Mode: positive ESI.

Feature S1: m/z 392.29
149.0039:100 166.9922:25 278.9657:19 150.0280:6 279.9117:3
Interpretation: Reads as siloxane background ion. This scan alone may not settle the call. RT = 279 s

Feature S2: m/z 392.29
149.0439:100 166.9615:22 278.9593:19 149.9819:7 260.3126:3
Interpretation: Reads as siloxane background ion. RT = 271 s

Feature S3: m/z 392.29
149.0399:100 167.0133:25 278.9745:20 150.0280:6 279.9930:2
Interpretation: Reads as siloxane background ion. This scan alone may not settle the call. RT = 273 s

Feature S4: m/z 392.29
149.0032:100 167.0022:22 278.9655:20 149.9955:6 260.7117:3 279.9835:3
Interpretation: Reads as siloxane background ion. This scan alone may not settle the call. RT = 275 s

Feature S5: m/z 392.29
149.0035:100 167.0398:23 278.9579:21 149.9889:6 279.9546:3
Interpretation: Reads as siloxane background ion. This scan alone may not settle the call. RT = 269 s

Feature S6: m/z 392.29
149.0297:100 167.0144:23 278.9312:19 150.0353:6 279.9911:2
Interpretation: Reads as siloxane background ion. This scan alone may not settle the call. RT = 277 s

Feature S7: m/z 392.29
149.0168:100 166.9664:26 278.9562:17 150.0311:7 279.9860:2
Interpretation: Reads as siloxane background ion. This scan alone may not settle the call. RT = 270 s

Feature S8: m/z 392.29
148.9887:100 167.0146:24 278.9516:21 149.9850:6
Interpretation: Reads as siloxane background ion. This scan alone may not settle the call. RT = 268 s

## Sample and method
Organism or sample type: Thalassiosira pseudonana
MS platform: Thermo Scientific LTQ FT Ultra
Extract: 90:10 water:acetonitrile
Method: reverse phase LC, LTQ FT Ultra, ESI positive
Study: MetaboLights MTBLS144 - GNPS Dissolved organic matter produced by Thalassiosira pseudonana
Keywords: Thalassiosira pseudonana
